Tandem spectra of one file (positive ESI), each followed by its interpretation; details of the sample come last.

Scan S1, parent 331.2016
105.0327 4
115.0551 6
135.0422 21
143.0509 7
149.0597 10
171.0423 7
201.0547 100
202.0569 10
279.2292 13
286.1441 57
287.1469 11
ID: Tentative composition C19H27N2O3+. This ion alone may not settle the call. Confidence 0.62. Retention time: 6.1 min.
Assigned peaks: 286.1441 C17H20NO3+ loss of C2H7N | 201.0547 C12H9O3+ loss of C7H18N2 | 149.0597 C9H9O2+ loss of C10H18N2O | 115.0551 C9H7+

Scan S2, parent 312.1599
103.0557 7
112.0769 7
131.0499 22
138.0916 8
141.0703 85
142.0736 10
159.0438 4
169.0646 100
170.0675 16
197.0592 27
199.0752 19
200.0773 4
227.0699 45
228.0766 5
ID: Ion formula C19H22NO3+; adduct and structure open. Class: Benzodioxoles. This scan alone may not settle the call. Confidence 0.98. Retention time: 6.5 min.
Assigned peaks: 169.0646 C12H9O+ loss of C7H13NO2 | 159.0438 C10H7O2+ loss of C9H15NO | 141.0703 C11H9+ loss of C8H13NO3 | 138.0916 C8H12NO+ loss of C11H10O2 | 131.0499 C9H7O+ loss of C10H15NO2 | 112.0769 C6H10NO+

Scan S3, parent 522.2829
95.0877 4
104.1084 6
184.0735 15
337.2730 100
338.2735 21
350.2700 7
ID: Tentative composition C24H45NO9P+. This scan alone may not settle the call. Retention time: 6.6 min.

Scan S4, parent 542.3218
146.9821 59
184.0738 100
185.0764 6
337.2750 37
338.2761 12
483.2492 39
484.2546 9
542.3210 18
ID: Tentative composition C26H50NNaO7P+. Class: Glycerophospholipids. Confidence 0.87. Retention time: 6.7 min.
Assigned peaks: 542.3210 C26H50NNaO7P+ (precursor) | 483.2492 C23H41NaO7P+ loss of C3H9N | 337.2750 C21H37O3+ | 146.9821 C2H5NaO4P+

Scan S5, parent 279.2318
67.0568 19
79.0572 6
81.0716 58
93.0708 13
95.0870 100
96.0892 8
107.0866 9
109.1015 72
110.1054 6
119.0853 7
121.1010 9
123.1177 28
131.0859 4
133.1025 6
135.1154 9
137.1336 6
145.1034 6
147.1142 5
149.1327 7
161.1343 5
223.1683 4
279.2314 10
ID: Ion formula C18H31O2+; adduct and structure open. This scan alone may not settle the call. Retention time: 6.9 min.

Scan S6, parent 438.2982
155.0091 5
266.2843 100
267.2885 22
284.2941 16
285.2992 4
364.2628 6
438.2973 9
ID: Likely the lipid LPE O-16:1 (C21H44NO6P, [M+H]+). This scan alone may not settle the call. Confidence 0.87. Retention time: 7.1 min.
Assigned peaks: 438.2973 C21H45NO6P+ (precursor) | 364.2628 C18H39NO4P+ loss of C3H6O2 | 266.2843 C18H36N+ loss of C3H9O6P

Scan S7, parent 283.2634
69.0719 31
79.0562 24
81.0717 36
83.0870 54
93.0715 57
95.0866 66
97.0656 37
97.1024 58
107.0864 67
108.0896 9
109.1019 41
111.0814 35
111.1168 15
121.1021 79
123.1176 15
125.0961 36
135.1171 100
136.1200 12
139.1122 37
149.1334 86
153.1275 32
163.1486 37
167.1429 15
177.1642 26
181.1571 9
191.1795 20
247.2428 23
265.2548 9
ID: Ion C18H35O2+, likely [M+H]+ of C18H34O2; structure open. Class: Fatty Acyls. Confidence 0.86. Retention time: 7.7 min.
Assigned peaks: 265.2548 C18H33O+ loss of H2O | 247.2428 C18H31+ loss of 2 H2O | 167.1429 C11H19O+ loss of C7H16O | 153.1275 C10H17O+ loss of C8H18O | 149.1334 C11H17+ loss of C7H18O2 | 139.1122 C9H15O+ loss of C9H20O | 135.1171 C10H15+ loss of C8H20O2 | 125.0961 C8H13O+ loss of C10H22O | 123.1176 C9H15+ loss of C9H20O2 | 121.1021 C9H13+ loss of C9H22O2 | 111.1168 C8H15+ loss of C10H20O2 | 111.0814 C7H11O+ loss of C11H24O | 109.1019 C8H13+ loss of C10H22O2 | 107.0864 C8H11+ loss of C10H24O2 | 97.1024 C7H13+ loss of C11H22O2 | 97.0656 C6H9O+ loss of C12H26O | 95.0866 C7H11+ loss of C11H24O2

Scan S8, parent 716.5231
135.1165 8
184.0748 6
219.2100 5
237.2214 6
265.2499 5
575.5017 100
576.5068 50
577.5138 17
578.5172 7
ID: Ion formula C39H75NO8P+; adduct and structure open. Retention time: 9.3 min.

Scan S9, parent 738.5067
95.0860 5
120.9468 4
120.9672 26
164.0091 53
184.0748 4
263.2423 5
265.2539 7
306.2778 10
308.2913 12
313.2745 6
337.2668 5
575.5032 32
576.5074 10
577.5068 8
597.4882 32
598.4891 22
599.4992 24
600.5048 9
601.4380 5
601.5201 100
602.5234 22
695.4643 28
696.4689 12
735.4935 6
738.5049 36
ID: Ion C39H74NNaO8P+, likely [M+Na]+ of C39H74NO8P; structure open. Class: Glycerophospholipids. Confidence 0.83. Retention time: 9.4 min.
Assigned peaks: 738.5049 C39H74NNaO8P+ (precursor) | 695.4643 C37H69NaO8P+ loss of C2H5N | 601.5201 C37H70NaO4+ loss of C2H4NO4P | 575.5032 C35H68NaO4+ loss of C4H6NO4P | 313.2745 C19H37O3+ | 306.2778 C18H37NNaO+ | 265.2539 C18H33O+ | 164.0091 C2H8NNaO4P+ | 95.0860 C7H11+

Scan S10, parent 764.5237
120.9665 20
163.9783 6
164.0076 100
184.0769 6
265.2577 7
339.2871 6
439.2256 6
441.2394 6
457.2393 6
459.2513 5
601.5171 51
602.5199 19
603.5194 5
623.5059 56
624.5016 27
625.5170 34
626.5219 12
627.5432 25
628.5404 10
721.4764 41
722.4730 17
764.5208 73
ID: Ion formula C41H76NNaO8P+; adduct and structure open. Class: Glycerophospholipids. Confidence 0.98. Retention time: 9.9 min.
Assigned peaks: 764.5208 C41H76NNaO8P+ (precursor) | 722.4730 C38H70NNaO8P+ loss of C3H6 | 601.5171 C37H70NaO4+ loss of C4H6NO4P | 441.2394 C21H39NaO6P+ | 339.2871 C19H40NaO3+ | 184.0769 C12H10NO+

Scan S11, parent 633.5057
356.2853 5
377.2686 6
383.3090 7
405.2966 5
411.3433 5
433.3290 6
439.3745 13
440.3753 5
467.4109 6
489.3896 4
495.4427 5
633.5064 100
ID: Ion formula C37H70NaO6+; adduct and structure open. This scan alone may not settle the call. Retention time: 10.0 min.

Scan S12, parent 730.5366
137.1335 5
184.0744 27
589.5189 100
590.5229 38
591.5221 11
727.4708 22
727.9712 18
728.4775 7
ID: Ion formula C40H77NO8P+; adduct and structure open. Retention time: 10.1 min.

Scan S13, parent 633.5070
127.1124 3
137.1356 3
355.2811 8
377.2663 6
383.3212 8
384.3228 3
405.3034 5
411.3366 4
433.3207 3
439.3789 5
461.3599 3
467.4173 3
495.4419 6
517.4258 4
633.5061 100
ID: Ion formula C37H70NaO6+; adduct and structure open. This scan alone may not settle the call. Retention time: 10.2 min.

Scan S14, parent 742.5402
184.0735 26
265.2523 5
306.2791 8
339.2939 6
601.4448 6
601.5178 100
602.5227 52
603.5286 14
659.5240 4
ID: Ion formula C41H77NO8P+; adduct and structure open. Retention time: 10.5 min.

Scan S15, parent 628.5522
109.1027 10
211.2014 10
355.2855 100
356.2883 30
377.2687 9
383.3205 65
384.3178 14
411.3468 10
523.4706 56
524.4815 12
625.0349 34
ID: Ion formula C37H74NO6+; adduct and structure open. This ion alone may not settle the call. Retention time: 10.7 min.

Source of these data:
Source given for the study: food metagenome
MS platform: maXis
Extract: ethanol-water
Method: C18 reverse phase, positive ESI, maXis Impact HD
Material: food
Dataset: GFOP - Food - Plate1-26;28
